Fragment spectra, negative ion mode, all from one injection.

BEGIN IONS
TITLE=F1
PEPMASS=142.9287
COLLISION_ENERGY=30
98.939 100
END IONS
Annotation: Reads as inorganic or metal-containing ion. Retention 5.9 min.

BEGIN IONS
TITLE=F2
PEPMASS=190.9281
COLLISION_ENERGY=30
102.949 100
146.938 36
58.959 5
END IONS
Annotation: Reads as inorganic or metal-containing ion. Retention 5.9 min.

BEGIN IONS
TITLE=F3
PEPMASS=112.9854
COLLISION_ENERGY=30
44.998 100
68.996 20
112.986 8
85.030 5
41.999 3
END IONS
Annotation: The ion is C2F3O2-. Much of the strong signal is not assigned to this ion. Retention 5.9 min.

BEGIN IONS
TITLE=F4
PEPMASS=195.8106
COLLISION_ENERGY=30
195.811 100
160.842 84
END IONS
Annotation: Reads as inorganic or metal-containing ion. This scan alone may not settle the call. Retention 5.9 min.

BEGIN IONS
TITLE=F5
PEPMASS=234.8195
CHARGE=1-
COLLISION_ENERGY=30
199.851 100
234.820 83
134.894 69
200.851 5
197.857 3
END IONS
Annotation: Reads as inorganic or metal-containing ion. Retention 5.9 min.

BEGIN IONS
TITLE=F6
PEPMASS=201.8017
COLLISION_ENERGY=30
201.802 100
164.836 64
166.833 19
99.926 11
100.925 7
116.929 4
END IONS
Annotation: Reads as inorganic or metal-containing ion. Retention 5.9 min.

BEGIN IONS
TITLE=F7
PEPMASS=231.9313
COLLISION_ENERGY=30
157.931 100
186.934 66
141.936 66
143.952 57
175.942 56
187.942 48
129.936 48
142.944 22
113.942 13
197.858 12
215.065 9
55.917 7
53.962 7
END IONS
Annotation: Reads as inorganic or metal-containing ion. Retention 5.9 min.

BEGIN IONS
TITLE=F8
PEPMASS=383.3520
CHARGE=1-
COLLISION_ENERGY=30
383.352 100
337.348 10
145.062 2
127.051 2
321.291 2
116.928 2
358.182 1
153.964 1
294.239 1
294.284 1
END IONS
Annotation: The ion is C24H47O3-. Retention 5.9 min.

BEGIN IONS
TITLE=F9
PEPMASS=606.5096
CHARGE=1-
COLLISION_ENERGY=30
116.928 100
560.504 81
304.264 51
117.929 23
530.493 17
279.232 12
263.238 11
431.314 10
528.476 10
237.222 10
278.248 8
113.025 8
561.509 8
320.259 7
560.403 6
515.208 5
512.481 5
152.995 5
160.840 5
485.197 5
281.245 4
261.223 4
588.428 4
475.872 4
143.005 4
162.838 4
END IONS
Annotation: The ion is C37H68NO5-. Class: Sphingolipids. Retention 5.9 min.
Annotated peaks: 113.025 = C5H5O3-; 237.222 = C16H29O-; 261.223 = C18H29O-; 263.238 = C18H31O-; 278.248 = C18H32NO-; 279.232 = C18H31O2-; 304.264 = C20H34NO-; 320.259 = C20H34NO2-; 528.476 = C35H62NO2- (loss of C2H6O3); 530.493 = C35H64NO2- (loss of C2H4O3); 560.504 = C36H66NO3- (loss of CH2O2)

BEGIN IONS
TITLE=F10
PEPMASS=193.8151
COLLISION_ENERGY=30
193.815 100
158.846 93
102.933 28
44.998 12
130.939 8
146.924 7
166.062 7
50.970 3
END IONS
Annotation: Reads as inorganic or metal-containing ion. Retention 5.9 min.

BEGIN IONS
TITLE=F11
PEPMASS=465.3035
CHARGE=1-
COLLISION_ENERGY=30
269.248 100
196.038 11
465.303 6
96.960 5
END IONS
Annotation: Tentatively cholesterol sulfate, CC(C)CCCC(C)C1CCC2C3CC=C4CC(OS(=O)(=O)O)CCC4(C)C3CCC12C or a related isomer (C27H46O4S, [M-H]-). Retention 5.9 min.
Annotated peaks: 96.960 = HO4S-; 269.248 = C17H33O2- (loss of C10H12O2S); 465.303 = precursor

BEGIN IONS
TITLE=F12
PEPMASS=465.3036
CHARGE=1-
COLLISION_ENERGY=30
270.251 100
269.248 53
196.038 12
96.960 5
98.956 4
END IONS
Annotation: The ion is C27H45O4S-. This scan alone may not settle the call. Much of the strong signal is not assigned to this ion. Retention 5.9 min.

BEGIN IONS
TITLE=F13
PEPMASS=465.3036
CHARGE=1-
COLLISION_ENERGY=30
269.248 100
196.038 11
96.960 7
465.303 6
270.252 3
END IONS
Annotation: Tentatively cholesterol sulfate, CC(C)CCCC(C)C1CCC2C3CC=C4CC(OS(=O)(=O)O)CCC4(C)C3CCC12C or a related isomer (C27H46O4S, [M-H]-). Retention 5.9 min.
Annotated peaks: 96.960 = HO4S-; 269.248 = C17H33O2- (loss of C10H12O2S); 465.303 = precursor

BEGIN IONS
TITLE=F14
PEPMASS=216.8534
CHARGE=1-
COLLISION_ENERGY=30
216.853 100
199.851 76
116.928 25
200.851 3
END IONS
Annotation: Reads as inorganic or metal-containing ion. Retention 5.9 min.

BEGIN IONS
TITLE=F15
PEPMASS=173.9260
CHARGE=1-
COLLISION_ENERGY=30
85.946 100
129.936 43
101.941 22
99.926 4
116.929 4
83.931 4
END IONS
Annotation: Reads as inorganic or metal-containing ion. Retention 5.9 min.

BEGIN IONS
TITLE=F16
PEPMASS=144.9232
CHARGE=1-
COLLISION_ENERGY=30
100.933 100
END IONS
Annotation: Reads as inorganic or metal-containing ion. This scan alone may not settle the call. Retention 5.9 min.

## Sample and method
Source: Mus musculus
Instrument: Thermo Orbitrap Exploris 120
Treatment: saline control (gavage)
Strain: C57BL/6J
Dose: 0 mg/kg
Material: ileal contents
Time: 8 weeks
Extract: 80% methanol-water
Dataset: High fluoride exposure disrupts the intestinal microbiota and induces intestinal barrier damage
